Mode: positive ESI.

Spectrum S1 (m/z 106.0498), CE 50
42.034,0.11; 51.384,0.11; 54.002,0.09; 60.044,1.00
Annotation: Ion C3H8NO3+, likely [M+H]+ of C3H7NO3; structure open. Likely class: Carboxylic acids and derivatives. RT 13.8 min.
Chance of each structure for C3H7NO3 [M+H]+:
- SERINE, NC(CO)C(=O)O, p=0.34
- other, p=0.66
Annotated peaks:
- m/z 42.034 C2H4N+ loss of CH2O2 + H2O
- m/z 60.044 C2H6NO+ loss of CH2O2

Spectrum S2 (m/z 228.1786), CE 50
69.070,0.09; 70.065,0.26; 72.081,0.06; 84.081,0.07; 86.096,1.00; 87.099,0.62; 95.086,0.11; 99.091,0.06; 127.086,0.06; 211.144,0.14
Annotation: Ion formula C12H23N2O2+; adduct and structure open. Likely class: Carboxylic acids and derivatives. What was isolated is the M+1 isotope of that ion. The spectrum may be mixed. RT 0.8 min.

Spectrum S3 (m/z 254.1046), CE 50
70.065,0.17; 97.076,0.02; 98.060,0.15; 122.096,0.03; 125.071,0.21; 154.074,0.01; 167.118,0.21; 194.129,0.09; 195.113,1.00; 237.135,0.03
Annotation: Low-mass fragments fit 167.118 C9H15N2O+, 125.071 C6H9N2O+, 98.060 C5H8NO+, 70.065 C4H8N+. Often a marker: 70.065 (proline immonium); isomers are possible. Formula: undetermined. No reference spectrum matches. The spectrum may be mixed. RT 5.1 min.

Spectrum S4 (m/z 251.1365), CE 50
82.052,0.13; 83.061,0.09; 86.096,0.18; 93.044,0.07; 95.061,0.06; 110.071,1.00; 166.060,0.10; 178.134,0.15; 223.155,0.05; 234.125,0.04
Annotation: Best ion formula, uncertain: C11H20N2NaO3+. This ion alone may not settle the call. The spectrum may be mixed. RT 4.5 min.

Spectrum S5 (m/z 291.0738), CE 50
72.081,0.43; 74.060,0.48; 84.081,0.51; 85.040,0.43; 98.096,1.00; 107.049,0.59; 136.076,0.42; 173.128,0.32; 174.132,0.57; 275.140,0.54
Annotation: Likely Ser-phe, NC(CO)C(=O)NC(Cc1ccccc1)C(=O)O or a close isomer (C12H16N2O4, [M+K]+). Likely class: Carboxylic acids and derivatives. This ion alone may not settle the call. The spectrum may be mixed. RT 7.5 min.
Annotated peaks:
- m/z 72.081 C4H10N+
- m/z 74.060 C3H8NO+
- m/z 84.081 C5H10N+
- m/z 85.040 C3H5N2O+
- m/z 98.096 C6H12N+
- m/z 107.049 C7H7O+
- m/z 136.076 C8H10NO+

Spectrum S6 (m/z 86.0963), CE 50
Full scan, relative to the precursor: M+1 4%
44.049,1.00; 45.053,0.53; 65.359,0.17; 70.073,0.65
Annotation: Ion formula C5H12N+; adduct and structure open. May be an in-source fragment. Some main peaks are unassigned, so the spectrum may be mixed. RT 2.7 min.

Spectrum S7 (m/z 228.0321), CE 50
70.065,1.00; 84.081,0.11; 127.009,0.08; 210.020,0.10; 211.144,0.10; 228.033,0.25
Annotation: Low-mass fragments fit 70.065 C4H8N+. Often a marker: 70.065 (proline immonium); isomers are possible. Ranked ion formulas (unconfirmed): C9H10NO4S+ 0.91. If right, neutral C9H9NO4S, [M+H]+. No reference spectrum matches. The spectrum may be mixed. RT 8.0 min.

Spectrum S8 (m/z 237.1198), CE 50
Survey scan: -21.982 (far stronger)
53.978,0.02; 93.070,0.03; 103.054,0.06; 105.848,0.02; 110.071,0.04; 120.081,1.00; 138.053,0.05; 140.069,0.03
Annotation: Best ion formula, uncertain: C10H18N2NaO3+. RT 5.9 min.
Annotated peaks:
- m/z 103.054 C8H7+
- m/z 120.081 C8H10N+
- m/z 138.053 C5H9NNaO2+ loss of C5H9NO

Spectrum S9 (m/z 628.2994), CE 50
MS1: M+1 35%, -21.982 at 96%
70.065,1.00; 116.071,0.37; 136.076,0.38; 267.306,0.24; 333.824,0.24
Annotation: Low-mass fragments fit 136.076 C8H10NO+, 116.071 C5H10NO2+, 70.065 C4H8N+. Often a marker: 136.076 (tyrosine immonium), 70.065 (proline immonium); isomers are possible. Formula: undetermined. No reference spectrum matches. RT 6.1 min.

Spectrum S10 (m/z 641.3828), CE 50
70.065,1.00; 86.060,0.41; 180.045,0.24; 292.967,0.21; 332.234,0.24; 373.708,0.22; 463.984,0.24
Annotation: Low-mass fragments fit 86.060 C4H8NO+, 70.065 C4H8N+. Often a marker: 70.065 (proline immonium); isomers are possible. Formula: undetermined. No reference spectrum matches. RT 9.1 min.

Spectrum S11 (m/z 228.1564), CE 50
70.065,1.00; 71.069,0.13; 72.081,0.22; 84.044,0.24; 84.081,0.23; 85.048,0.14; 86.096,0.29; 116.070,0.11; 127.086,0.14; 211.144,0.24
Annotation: Low-mass fragments fit 86.096 C5H12N+, 72.081 C4H10N+. Often a marker: 86.096 (leucine or isoleucine immonium); isomers are possible. Formula: undetermined. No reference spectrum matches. The spectrum may be mixed. RT 10.5 min.

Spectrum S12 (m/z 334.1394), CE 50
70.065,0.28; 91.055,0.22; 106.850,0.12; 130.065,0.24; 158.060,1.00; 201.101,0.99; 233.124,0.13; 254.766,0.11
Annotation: Ion C16H20N3O5+, likely [M+H]+ of C16H19N3O5; structure open. RT 5.7 min.
Annotated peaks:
- m/z 70.065 C4H8N+
- m/z 91.055 C7H7+
- m/z 130.065 C9H8N+
- m/z 158.060 C10H8NO+
- m/z 201.101 C12H13N2O+

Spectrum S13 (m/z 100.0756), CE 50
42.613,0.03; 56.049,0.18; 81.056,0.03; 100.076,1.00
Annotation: Ion formula C5H10NO+; adduct and structure open. A better scan would help confirm this. RT 5.6 min.
Annotated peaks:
- m/z 56.049 C3H6N+ loss of C2H4O
- m/z 100.076 C5H10NO+ precursor

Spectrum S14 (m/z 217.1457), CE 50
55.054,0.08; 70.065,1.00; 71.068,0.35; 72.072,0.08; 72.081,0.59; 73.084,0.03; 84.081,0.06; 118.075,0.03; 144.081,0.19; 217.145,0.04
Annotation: Best ion formula, uncertain: C12H17N4+. The spectrum may be mixed. RT 6.0 min.
Annotated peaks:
- m/z 55.054 C4H7+
- m/z 70.065 C4H8N+
- m/z 72.081 C4H10N+
- m/z 84.081 C5H10N+
- m/z 144.081 C10H10N+ loss of C2H7N3
- m/z 217.145 C12H17N4+ precursor

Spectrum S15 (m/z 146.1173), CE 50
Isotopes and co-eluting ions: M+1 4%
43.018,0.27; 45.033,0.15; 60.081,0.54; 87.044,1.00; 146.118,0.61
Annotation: Tentatively Deoxycarnitine, C[N+](C)(C)CCCC(=O)O (C7H16NO2, [M]+). RT 6.0 min.
Chance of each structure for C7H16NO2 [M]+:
- Deoxycarnitine, C[N+](C)(C)CCCC(=O)O, p=0.63
- Acetylcholine, CC(=O)OCC[N+](C)(C)C, p=0.10
- other, p=0.27
Annotated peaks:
- m/z 43.018 C2H3O+
- m/z 45.033 C2H5O+
- m/z 60.081 C3H10N+ loss of C4H6O2
- m/z 87.044 C4H7O2+ loss of C3H9N
- m/z 146.118 C7H16NO2+ precursor

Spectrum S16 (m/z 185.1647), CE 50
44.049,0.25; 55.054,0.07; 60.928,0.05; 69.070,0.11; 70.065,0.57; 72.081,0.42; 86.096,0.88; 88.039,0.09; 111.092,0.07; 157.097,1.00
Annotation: Ion formula C10H21N2O+; adduct and structure open. Likely class: Carboxylic acids and derivatives. The spectrum may be mixed. RT 8.0 min.
Annotated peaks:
- m/z 44.049 C2H6N+
- m/z 55.054 C4H7+
- m/z 69.070 C5H9+
- m/z 70.065 C4H8N+
- m/z 72.081 C4H10N+
- m/z 86.096 C5H12N+ loss of C5H9NO
- m/z 111.092 C6H11N2+ loss of C4H10O

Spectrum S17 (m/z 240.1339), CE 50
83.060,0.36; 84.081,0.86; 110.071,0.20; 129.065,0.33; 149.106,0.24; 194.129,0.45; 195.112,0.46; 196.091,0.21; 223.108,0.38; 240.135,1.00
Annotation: Neutral losses: NH3 to 223.108, CH3NO to 195.112, CH2O2 to 194.129. Low-mass fragments fit 129.065 C5H9N2O2+, 110.071 C5H8N3+, 84.081 C5H10N+, 83.060 C4H7N2+. Often a marker: 110.071 (histidine immonium), 84.081 (lysine or pipecolate immonium); isomers are possible. Formula: undetermined. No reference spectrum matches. RT 6.9 min.

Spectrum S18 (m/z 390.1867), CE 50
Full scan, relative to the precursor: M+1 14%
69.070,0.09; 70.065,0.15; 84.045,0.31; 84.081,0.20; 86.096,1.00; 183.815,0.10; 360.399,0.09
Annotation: Ion C16H28N3O8+, likely [M+H]+ of C16H27N3O8; structure open. RT 10.6 min.
Chance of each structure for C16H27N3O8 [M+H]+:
- Leu-Glu-Glu, CC(C)CC(N)C(=O)NC(CCC(=O)O)C(=O)NC(CCC(=O)O)C(=O)O, p=0.17
- Ile-Glu-Glu, CCC(C)C(N)C(=O)NC(CCC(=O)O)C(=O)NC(CCC(=O)O)C(=O)O, p=0.08
- other, p=0.75
Annotated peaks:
- m/z 69.070 C5H9+
- m/z 70.065 C4H8N+
- m/z 84.045 C4H6NO+
- m/z 84.081 C5H10N+
- m/z 86.096 C5H12N+

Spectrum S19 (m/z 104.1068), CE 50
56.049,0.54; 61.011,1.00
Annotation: Ion formula C5H14NO+; adduct and structure open. Some main peaks are unassigned, so the spectrum may be mixed. The spectrum may be mixed. RT 6.1 min.

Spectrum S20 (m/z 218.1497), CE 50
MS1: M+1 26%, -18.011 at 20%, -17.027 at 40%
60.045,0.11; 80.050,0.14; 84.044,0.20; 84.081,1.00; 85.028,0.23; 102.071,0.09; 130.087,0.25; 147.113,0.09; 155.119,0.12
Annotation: Low-mass fragments fit 147.113 C6H15N2O2+, 130.087 C6H12NO2+, 85.028 C4H5O2+, 84.081 C5H10N+, 84.044 C4H6NO+, 80.050 C5H6N+, 60.045 C2H6NO+. Often a marker: 84.081 (lysine or pipecolate immonium), 84.044 (glutamate or glutamine fragment); isomers are possible. Formula: undetermined. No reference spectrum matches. RT 12.5 min.

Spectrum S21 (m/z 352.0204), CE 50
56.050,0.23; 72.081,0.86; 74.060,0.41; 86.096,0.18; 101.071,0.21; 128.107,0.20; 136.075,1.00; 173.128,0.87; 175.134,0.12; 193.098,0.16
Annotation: Low-mass fragments fit 136.075 C8H10NO+, 128.107 C7H14NO+, 101.071 C4H9N2O+, 86.096 C5H12N+, 74.060 C3H8NO+, 72.081 C4H10N+, 56.050 C3H6N+. Often a marker: 136.075 (tyrosine immonium), 86.096 (leucine or isoleucine immonium); isomers are possible. Formula: undetermined. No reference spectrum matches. The spectrum may be mixed. RT 6.1 min.

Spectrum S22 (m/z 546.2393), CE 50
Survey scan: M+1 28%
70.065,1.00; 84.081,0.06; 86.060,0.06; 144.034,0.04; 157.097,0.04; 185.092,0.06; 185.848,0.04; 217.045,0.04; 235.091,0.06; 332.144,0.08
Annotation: Low-mass fragments fit 84.081 C5H10N+, 70.065 C4H8N+. Often a marker: 70.065 (proline immonium); isomers are possible. Formula: undetermined. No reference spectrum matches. RT 11.1 min.

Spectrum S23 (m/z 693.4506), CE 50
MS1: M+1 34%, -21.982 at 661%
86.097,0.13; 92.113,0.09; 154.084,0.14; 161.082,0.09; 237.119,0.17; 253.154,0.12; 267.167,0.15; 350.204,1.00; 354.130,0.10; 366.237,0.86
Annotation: Low-mass fragments fit 161.082 C8H9N4+, 86.097 C5H12N+. Formula: undetermined. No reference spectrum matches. RT 1.0 min.

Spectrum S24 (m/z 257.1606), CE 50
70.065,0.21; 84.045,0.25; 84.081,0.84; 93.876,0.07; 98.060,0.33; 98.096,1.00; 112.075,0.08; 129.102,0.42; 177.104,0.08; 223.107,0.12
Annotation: Best ion formula, uncertain: C11H21N4O3+. The spectrum may be mixed. RT 9.4 min.
Annotated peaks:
- m/z 70.065 C4H8N+
- m/z 84.045 C4H6NO+
- m/z 84.081 C5H10N+
- m/z 98.060 C5H8NO+
- m/z 98.096 C6H12N+
- m/z 112.075 C6H10NO+
- m/z 129.102 C6H13N2O+

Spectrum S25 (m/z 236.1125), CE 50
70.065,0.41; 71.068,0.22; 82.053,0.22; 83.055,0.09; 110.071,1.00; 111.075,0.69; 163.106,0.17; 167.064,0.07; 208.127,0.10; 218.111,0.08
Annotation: Low-mass fragments fit 110.071 C5H8N3+, 70.065 C4H8N+. Often a marker: 110.071 (histidine immonium), 70.065 (proline immonium); isomers are possible. Formula: undetermined. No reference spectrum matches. The spectrum may be mixed. RT 3.2 min.

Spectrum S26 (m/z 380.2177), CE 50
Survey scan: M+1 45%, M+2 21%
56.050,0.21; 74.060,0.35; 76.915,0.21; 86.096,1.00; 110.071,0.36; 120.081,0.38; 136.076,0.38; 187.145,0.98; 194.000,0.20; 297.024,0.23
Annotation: Tentatively Thr-Ile-Phe, CCC(C)C(NC(=O)C(N)C(C)O)C(=O)NC(Cc1ccccc1)C(=O)O or a related isomer (C19H29N3O5, [M+H]+). Likely class: Polypeptides. RT 4.0 min.
Annotated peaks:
- m/z 56.050 C3H6N+
- m/z 74.060 C3H8NO+
- m/z 86.096 C5H12N+
- m/z 110.071 C5H8N3+
- m/z 120.081 C8H10N+
- m/z 136.076 C8H10NO+
- m/z 187.145 C9H19N2O2+

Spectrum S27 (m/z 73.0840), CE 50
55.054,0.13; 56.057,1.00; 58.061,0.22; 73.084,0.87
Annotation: Ion formula C4H10N+; adduct and structure open. What was isolated is the M+1 isotope of that ion. RT 7.8 min.

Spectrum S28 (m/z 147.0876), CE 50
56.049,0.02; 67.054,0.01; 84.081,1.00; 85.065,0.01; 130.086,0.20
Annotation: Low-mass fragments fit 130.086 C6H12NO2+, 84.081 C5H10N+. Often a marker: 84.081 (lysine or pipecolate immonium); isomers are possible. Formula: undetermined. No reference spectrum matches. The spectrum may be mixed. RT 13.3 min.

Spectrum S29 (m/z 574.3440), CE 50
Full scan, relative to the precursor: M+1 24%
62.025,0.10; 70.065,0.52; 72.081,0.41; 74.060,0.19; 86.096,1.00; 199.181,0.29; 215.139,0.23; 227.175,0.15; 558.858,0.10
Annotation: Best ion formula, uncertain: C26H48N5O9+. RT 5.9 min.
Annotated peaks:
- m/z 70.065 C4H8N+
- m/z 72.081 C4H10N+
- m/z 74.060 C3H8NO+
- m/z 86.096 C5H12N+
- m/z 199.181 C11H23N2O+
- m/z 215.139 C10H19N2O3+
- m/z 227.175 C12H23N2O2+

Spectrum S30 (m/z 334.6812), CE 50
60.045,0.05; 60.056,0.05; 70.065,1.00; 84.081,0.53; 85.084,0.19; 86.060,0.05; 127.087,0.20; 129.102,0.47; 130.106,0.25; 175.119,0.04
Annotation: Low-mass fragments fit 129.102 C6H13N2O+, 127.087 C6H11N2O+, 84.081 C5H10N+, 70.065 C4H8N+, 60.045 C2H6NO+. Often a marker: 84.081 (lysine or pipecolate immonium), 70.065 (proline immonium); isomers are possible. Formula: undetermined. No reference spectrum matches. The spectrum may be mixed. RT 12.7 min.

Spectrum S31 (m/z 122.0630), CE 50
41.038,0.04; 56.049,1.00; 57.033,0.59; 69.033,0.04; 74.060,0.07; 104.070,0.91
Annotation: Best ion formula, uncertain: C4H12NOS+. This ion alone may not settle the call. The spectrum may be mixed. RT 9.0 min.
Annotated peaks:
- m/z 56.049 C3H6N+ loss of CH6OS
- m/z 57.033 C3H5O+ loss of CH7NS
- m/z 74.060 C3H8NO+ loss of CH4S

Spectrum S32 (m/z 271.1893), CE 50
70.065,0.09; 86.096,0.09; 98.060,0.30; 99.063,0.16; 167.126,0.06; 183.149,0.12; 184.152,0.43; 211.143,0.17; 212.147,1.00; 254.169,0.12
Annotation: Low-mass fragments fit 86.096 C5H12N+, 70.065 C4H8N+. Formula: undetermined. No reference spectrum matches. The spectrum may be mixed. RT 3.8 min.

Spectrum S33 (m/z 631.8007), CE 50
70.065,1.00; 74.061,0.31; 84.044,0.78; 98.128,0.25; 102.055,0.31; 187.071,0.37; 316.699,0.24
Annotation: Low-mass fragments fit 102.055 C4H8NO2+, 84.044 C4H6NO+, 70.065 C4H8N+. Often a marker: 84.044 (glutamate or glutamine fragment), 70.065 (proline immonium); isomers are possible. Formula: undetermined. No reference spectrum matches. RT 15.3 min.

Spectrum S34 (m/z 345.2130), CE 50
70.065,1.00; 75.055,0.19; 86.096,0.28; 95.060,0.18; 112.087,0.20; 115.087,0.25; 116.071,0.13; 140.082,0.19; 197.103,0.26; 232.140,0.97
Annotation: Low-mass fragments fit 140.082 C6H10N3O+, 116.071 C5H10NO2+, 115.087 C5H11N2O+, 112.087 C5H10N3+, 95.060 C5H7N2+, 86.096 C5H12N+, 75.055 C2H7N2O+, 70.065 C4H8N+. Often a marker: 86.096 (leucine or isoleucine immonium), 70.065 (proline immonium); isomers are possible. Formula: undetermined. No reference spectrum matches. The spectrum may be mixed. RT 11.5 min.

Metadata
Species: Escherichia coli
Mass spectrometer: Thermo Orbitrap Exploris 240
Material: culture supernatant
Time: 4 h
Treatment: untreated growth control
Strain: clinical isolate
Data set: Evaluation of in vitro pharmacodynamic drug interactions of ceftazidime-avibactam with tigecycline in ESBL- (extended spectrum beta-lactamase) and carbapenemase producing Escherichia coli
